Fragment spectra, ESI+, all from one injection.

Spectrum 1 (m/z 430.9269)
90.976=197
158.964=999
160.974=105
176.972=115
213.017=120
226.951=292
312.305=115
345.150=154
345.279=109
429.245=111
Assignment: Reads as inorganic or metal-containing ion. This scan alone may not settle the call. Estimated probability 0.78. Elutes at 10.9 min.

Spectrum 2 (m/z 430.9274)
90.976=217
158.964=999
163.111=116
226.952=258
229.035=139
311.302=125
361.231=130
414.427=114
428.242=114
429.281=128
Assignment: Reads as inorganic or metal-containing ion. This scan alone may not settle the call. Estimated probability 0.72. Elutes at 10.4 min.

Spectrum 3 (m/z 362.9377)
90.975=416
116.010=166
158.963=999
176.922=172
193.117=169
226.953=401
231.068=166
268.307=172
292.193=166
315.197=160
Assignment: Reads as inorganic or metal-containing ion. This scan alone may not settle the call. Estimated probability 0.71. Elutes at 11.0 min.

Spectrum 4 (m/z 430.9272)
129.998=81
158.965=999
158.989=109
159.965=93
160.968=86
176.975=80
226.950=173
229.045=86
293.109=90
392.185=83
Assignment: Reads as inorganic or metal-containing ion. This scan alone may not settle the call. Estimated probability 0.78. Elutes at 11.5 min.

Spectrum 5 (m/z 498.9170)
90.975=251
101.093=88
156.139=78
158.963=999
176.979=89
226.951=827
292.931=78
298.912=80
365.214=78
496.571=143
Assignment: Reads as inorganic or metal-containing ion. This scan alone may not settle the call. Estimated probability 0.66. Elutes at 10.5 min.

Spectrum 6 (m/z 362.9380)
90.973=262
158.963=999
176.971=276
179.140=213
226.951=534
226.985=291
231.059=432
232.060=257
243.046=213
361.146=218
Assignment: Reads as inorganic or metal-containing ion. This scan alone may not settle the call. Estimated probability 0.74. Elutes at 11.6 min.

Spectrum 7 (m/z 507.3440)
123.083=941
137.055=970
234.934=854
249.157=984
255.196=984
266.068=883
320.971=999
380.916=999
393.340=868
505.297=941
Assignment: Ion formula probably C26H52O7P+. This ion alone may not settle the call. Elutes at 6.9 min.

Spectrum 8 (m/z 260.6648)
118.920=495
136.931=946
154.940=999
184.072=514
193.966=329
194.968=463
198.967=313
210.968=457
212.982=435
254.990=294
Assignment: Reads as inorganic or metal-containing ion. This scan alone may not settle the call. Estimated probability 0.69. Elutes at 6.3 min.

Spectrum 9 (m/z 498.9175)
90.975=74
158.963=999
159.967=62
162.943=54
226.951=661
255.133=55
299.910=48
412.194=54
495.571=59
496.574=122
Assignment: Reads as inorganic or metal-containing ion. Estimated probability 0.80. Elutes at 11.4 min.

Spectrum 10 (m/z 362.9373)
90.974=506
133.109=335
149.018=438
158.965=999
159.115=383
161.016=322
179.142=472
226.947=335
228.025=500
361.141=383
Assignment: Reads as inorganic or metal-containing ion. This scan alone may not settle the call. Estimated probability 0.76. Elutes at 10.5 min.

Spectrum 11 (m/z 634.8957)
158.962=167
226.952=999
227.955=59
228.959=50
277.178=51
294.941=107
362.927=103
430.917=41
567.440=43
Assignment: Reads as inorganic or metal-containing ion. Estimated probability 0.80. Elutes at 11.0 min.

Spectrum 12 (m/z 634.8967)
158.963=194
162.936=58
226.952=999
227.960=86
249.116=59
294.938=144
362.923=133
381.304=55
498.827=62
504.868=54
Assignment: Reads as inorganic or metal-containing ion. This scan alone may not settle the call. Estimated probability 0.78. Elutes at 10.0 min.

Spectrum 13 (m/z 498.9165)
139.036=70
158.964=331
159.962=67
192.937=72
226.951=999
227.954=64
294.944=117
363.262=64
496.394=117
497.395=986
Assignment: Reads as inorganic or metal-containing ion. This scan alone may not settle the call. Estimated probability 0.69. Elutes at 9.9 min.

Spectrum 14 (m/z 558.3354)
104.105=112 = C5H14NO+
123.047=100
163.078=115
184.074=999
185.074=97
208.090=104
251.124=109
309.135=99
408.844=94
459.825=115
Assignment: Tentatively CCCCCCCCCCCCCCCC(=O)Nc1cc([N+](=O)[O-])ccc1OP(=O)(O)OCC[N+](C)(C)C or a related isomer (C27H49N3O7P, [M]+). This scan alone may not settle the call. Estimated probability 0.66. Elutes at 5.1 min.
Structure candidates for C27H49N3O7P [M]+, most likely first: CCCCCCCCCCCCCCCC(=O)Nc1cc([N+](=O)[O-])ccc1OP(=O)(O)OCC[N+](C)(C)C, p=66%; not listed, p=34%

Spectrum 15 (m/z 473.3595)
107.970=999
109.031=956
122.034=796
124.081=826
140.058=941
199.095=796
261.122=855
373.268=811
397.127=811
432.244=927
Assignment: Ion formula probably C30H49O4+. This scan alone may not settle the call. Some main peaks are unassigned, so the spectrum may be mixed. Elutes at 7.0 min.

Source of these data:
Sample origin: Acropora yongei
Mass spectrometer: maXis
Preparation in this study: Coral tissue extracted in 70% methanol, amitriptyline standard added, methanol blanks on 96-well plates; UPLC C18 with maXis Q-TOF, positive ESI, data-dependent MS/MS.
Method: C18 UPLC, positive ESI, maXis Q-TOF
Material: coral tissue extract
Extract: 70% methanol
Project: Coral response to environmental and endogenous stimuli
